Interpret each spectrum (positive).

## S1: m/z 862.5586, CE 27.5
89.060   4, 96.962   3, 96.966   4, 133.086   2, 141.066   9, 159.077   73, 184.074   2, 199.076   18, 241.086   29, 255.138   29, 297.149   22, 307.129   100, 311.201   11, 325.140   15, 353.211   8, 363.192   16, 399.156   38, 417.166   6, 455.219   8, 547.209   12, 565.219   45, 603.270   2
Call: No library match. No formula scored well. By mass alone: 159.077 C6H11N2O3+, 141.066 C6H9N2O2+. Eluted at 5.5 min.

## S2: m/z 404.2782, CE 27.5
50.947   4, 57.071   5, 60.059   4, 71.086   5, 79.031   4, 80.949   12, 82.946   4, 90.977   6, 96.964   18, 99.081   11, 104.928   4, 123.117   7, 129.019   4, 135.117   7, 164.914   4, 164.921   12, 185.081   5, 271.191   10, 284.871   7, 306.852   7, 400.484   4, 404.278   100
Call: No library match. No formula scored well. By mass alone: 135.117 C10H15+, 129.019 C5H5O4+, 123.117 C9H15+, 99.081 C6H11O+, 71.086 C5H11+, 57.071 C4H9+. Eluted at 5.1 min.

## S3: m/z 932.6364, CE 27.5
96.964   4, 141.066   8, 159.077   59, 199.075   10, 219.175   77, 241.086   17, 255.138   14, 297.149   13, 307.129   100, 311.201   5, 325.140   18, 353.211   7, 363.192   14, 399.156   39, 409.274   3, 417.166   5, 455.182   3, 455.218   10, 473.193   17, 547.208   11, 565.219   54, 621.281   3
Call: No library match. No formula scored well. By mass alone: 159.077 C6H11N2O3+, 141.066 C6H9N2O2+. Eluted at 5.5 min.

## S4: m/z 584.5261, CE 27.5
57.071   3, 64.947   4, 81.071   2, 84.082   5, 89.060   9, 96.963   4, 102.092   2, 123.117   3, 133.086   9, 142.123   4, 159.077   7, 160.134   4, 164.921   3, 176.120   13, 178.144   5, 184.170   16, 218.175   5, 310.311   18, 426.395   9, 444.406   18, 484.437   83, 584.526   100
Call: Ion formula probably C35H70NO5+. Eluted at 5.3 min.
Peak formulas, by exact mass: 584.526 C35H70NO5+ (precursor) | 484.437 C29H58NO4+ loss of C6H12O | 444.406 C26H54NO4+ loss of C9H16O | 426.395 C26H52NO3+ loss of C9H18O2 | 310.311 C20H40NO+ | 218.175 C11H24NO3+ | 184.170 C11H22NO+ | 178.144 C8H20NO3+ | 176.120 C12H16O+• | 160.134 C8H18NO2+ | 142.123 C8H16NO+ | 84.082 C5H10N+

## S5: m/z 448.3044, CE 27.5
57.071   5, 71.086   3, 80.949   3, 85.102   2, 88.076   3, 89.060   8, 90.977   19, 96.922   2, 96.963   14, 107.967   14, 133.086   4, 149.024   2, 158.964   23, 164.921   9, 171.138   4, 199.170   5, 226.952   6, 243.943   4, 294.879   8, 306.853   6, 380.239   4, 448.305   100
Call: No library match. No formula scored well. By mass alone: 171.138 C10H19O2+, 133.086 C6H13O3+, 89.060 C4H9O2+, 88.076 C4H10NO+, 85.102 C6H13+, 71.086 C5H11+. Often a marker: 133.086 (polyethylene glycol unit), 89.060 (polyethylene glycol unit); isomers are possible. Eluted at 5.0 min.

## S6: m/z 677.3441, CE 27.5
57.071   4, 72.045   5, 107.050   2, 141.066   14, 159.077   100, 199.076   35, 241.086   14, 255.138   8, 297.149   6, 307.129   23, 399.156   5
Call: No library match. Formula candidates: C38H49N2O9+ (94% of fragment height). By mass alone: 159.077 C6H11N2O3+, 141.066 C6H9N2O2+. Eluted at 5.5 min.

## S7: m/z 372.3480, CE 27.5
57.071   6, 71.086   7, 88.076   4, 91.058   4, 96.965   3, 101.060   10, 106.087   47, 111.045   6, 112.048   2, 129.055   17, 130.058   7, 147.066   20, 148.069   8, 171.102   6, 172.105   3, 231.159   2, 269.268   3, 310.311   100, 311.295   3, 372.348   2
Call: [M+H]+ of C22H45NO3; a weak lead is N-[2-(2-hydroxyethoxy)ethyl]octadecanamide, CCCCCCCCCCCCCCCCCC(=O)NCCOCCO or something close to it. Class: Fatty Acyls. The spectrum may be mixed. Eluted at 5.4 min.
Chance of each structure for C22H45NO3 [M+H]+: N-[2-(2-hydroxyethoxy)ethyl]octadecanamide, CCCCCCCCCCCCCCCCCC(=O)NCCOCCO: 0.40 | something else: 0.60
Peak formulas, by exact mass: 372.348 C22H46NO3+ (precursor) | 310.311 C20H40NO+ loss of C2H6O2 | 171.102 C9H15O3+ | 129.055 C6H9O3+ | 111.045 C6H7O2+ | 106.087 C4H12NO2+ | 101.060 C5H9O2+ | 88.076 C4H10NO+ | 71.086 C5H11+ | 57.071 C4H9+

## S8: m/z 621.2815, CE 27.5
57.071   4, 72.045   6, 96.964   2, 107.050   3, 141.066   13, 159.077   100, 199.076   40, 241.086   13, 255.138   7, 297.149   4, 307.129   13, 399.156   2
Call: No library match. Formula candidates: C34H41N2O9+ (89% of fragment height). By mass alone: 159.077 C6H11N2O3+, 141.066 C6H9N2O2+, 72.045 C3H6NO+. Eluted at 5.5 min.

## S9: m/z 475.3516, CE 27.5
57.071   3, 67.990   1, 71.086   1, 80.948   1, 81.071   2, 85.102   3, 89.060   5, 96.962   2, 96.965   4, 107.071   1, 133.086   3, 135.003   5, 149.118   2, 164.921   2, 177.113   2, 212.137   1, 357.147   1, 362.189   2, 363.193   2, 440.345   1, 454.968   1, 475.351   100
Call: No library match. No formula scored well. By mass alone: 149.118 C7H17O3+, 133.086 C6H13O3+, 107.071 C4H11O3+, 89.060 C4H9O2+, 85.102 C6H13+, 81.071 C6H9+, 71.086 C5H11+. Often a marker: 133.086 (polyethylene glycol unit), 89.060 (polyethylene glycol unit); isomers are possible. Eluted at 5.2 min.

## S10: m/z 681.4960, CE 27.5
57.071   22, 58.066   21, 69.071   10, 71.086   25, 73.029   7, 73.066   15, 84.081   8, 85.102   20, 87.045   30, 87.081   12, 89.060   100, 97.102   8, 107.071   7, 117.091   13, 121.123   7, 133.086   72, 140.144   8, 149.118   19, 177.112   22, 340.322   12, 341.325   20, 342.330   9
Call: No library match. No formula scored well. By mass alone: 149.118 C7H17O3+, 140.144 C9H18N+, 133.086 C6H13O3+, 117.091 C6H13O2+, 107.071 C4H11O3+, 97.102 C7H13+, 89.060 C4H9O2+, 87.081 C5H11O+, 87.045 C4H7O2+, 85.102 C6H13+, 84.081 C5H10N+, 73.066 C4H9O+, 73.029 C3H5O2+, 71.086 C5H11+, 69.071 C5H9+. Often a marker: 133.086 (polyethylene glycol unit), 89.060 (polyethylene glycol unit); isomers are possible. Eluted at 5.1 min.

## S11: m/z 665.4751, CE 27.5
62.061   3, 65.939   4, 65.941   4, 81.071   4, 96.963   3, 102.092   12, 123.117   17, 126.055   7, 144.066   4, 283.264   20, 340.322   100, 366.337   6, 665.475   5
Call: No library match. Formula candidates: C37H65N2O8+ (74% of fragment height). By mass alone: 126.055 C6H8NO2+, 123.117 C9H15+, 102.092 C5H12NO+. Eluted at 5.4 min.

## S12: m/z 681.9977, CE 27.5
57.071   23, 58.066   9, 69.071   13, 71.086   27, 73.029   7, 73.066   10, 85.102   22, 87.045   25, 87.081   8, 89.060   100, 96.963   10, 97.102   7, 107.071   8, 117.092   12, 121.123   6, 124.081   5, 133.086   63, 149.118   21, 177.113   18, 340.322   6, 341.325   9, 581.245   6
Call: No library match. No formula scored well. By mass alone: 149.118 C7H17O3+, 133.086 C6H13O3+, 117.092 C6H13O2+, 107.071 C4H11O3+, 97.102 C7H13+, 89.060 C4H9O2+, 87.081 C5H11O+, 87.045 C4H7O2+, 85.102 C6H13+, 73.066 C4H9O+, 73.029 C3H5O2+, 71.086 C5H11+, 69.071 C5H9+. Often a marker: 133.086 (polyethylene glycol unit), 89.060 (polyethylene glycol unit); isomers are possible. Eluted at 5.1 min.

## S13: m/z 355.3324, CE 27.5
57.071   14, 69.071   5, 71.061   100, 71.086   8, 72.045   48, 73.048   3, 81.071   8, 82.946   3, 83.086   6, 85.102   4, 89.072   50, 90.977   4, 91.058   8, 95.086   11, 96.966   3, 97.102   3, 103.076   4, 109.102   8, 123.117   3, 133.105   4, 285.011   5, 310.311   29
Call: Ion C21H43N2O2+, likely [M+H]+ of C21H42N2O2; structure open. Eluted at 5.3 min.
Peak formulas, by exact mass: 310.311 C20H40NO+ loss of CH3NO | 109.102 C8H13+ | 95.086 C7H11+ | 89.072 C3H9N2O+ | 85.102 C6H13+ | 83.086 C6H11+ | 81.071 C6H9+ | 72.045 C3H6NO+ | 71.086 C5H11+ | 71.061 C3H7N2+ | 69.071 C5H9+ | 57.071 C4H9+

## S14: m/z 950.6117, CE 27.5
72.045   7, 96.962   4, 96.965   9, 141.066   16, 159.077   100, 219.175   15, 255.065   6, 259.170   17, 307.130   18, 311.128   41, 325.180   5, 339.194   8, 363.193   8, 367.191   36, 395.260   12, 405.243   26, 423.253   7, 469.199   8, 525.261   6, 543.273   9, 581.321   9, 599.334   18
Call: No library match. No formula scored well. By mass alone: 159.077 C6H11N2O3+, 141.066 C6H9N2O2+, 72.045 C3H6NO+. Eluted at 5.0 min.

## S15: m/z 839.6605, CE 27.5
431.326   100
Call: Ion C48H88N4NaO6+, likely [2M+Na]+ of C24H44N2O3; structure open. Another ion of the same compound would help confirm this. Eluted at 5.2 min.

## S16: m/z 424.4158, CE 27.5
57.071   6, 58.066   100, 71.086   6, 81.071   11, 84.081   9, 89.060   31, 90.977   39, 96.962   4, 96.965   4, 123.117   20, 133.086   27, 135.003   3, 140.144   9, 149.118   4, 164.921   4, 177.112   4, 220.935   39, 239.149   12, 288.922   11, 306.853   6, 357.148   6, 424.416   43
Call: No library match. No formula scored well. By mass alone: 140.144 C9H18N+, 133.086 C6H13O3+, 123.117 C9H15+, 89.060 C4H9O2+, 84.081 C5H10N+, 81.071 C6H9+, 71.086 C5H11+. Often a marker: 133.086 (polyethylene glycol unit), 89.060 (polyethylene glycol unit); isomers are possible. Eluted at 5.3 min.

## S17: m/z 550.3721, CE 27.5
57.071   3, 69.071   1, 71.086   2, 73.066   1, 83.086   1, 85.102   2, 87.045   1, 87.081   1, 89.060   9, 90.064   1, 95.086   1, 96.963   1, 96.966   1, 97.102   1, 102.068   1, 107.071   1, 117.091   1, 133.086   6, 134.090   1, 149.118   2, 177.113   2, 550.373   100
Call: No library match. No formula scored well. By mass alone: 149.118 C7H17O3+, 133.086 C6H13O3+, 117.091 C6H13O2+, 107.071 C4H11O3+, 97.102 C7H13+, 95.086 C7H11+, 89.060 C4H9O2+, 87.081 C5H11O+, 87.045 C4H7O2+, 85.102 C6H13+, 83.086 C6H11+, 73.066 C4H9O+, 71.086 C5H11+, 69.071 C5H9+. Often a marker: 133.086 (polyethylene glycol unit), 89.060 (polyethylene glycol unit); isomers are possible. Eluted at 5.5 min.

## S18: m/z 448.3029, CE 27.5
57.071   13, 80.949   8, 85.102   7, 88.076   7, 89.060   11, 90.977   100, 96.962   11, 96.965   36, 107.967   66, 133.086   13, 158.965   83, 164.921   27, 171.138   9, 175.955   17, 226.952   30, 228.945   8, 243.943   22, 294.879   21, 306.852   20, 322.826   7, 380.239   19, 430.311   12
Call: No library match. No formula scored well. By mass alone: 171.138 C10H19O2+, 133.086 C6H13O3+, 89.060 C4H9O2+, 88.076 C4H10NO+, 85.102 C6H13+. The spectrum may be mixed. Eluted at 5.3 min.

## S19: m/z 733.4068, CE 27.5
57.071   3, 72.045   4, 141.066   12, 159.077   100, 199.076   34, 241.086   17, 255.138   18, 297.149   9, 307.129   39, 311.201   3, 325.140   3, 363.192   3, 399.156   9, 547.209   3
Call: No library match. Formula candidates: C42H57N2O9+ (97% of fragment height). By mass alone: 159.077 C6H11N2O3+, 141.066 C6H9N2O2+. Eluted at 5.5 min.

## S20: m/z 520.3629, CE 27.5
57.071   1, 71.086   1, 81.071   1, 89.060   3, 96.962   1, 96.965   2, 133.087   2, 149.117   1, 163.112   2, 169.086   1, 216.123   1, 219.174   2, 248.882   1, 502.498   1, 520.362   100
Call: Ion formula probably C25H55KNO7+. Another ion of the same compound would help confirm this. Eluted at 5.4 min.
Peak formulas, by exact mass: 520.362 C25H55KNO7+ (precursor) | 216.123 C10H18NO4+ | 169.086 C9H13O3+ | 163.112 C11H15O+ | 149.117 C7H17O3+ | 81.071 C6H9+ | 71.086 C5H11+ | 57.071 C4H9+

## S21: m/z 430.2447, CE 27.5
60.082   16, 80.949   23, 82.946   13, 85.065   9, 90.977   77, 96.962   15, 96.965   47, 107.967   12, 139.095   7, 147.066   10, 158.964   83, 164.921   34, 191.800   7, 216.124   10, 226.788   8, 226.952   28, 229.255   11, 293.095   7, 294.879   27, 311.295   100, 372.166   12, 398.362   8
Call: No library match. No formula scored well. By mass alone: 147.066 C6H11O4+, 85.065 C5H9O+, 60.082 C3H10N+. Eluted at 5.4 min.

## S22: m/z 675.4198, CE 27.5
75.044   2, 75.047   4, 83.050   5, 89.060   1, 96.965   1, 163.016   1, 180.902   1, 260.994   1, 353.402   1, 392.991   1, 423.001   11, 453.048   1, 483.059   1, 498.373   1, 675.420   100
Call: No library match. No formula scored well. By mass alone: 89.060 C4H9O2+, 83.050 C5H7O+, 75.044 C3H7O2+. Eluted at 5.2 min.

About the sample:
Organism or sample type: Homo sapiens
Instrument: Thermo Q Exactive Orbitrap
Study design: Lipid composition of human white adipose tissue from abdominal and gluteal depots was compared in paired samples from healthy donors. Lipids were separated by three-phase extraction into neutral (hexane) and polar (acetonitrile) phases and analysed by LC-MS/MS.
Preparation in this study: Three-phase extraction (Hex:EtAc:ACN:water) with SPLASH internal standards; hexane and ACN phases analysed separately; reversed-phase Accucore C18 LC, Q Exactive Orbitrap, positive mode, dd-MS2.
Material: adipose tissue
Extract: acetonitrile phase (polar lipids)
Clinical group: healthy
Sample metadata: sample source: Abdominal WAT
Project: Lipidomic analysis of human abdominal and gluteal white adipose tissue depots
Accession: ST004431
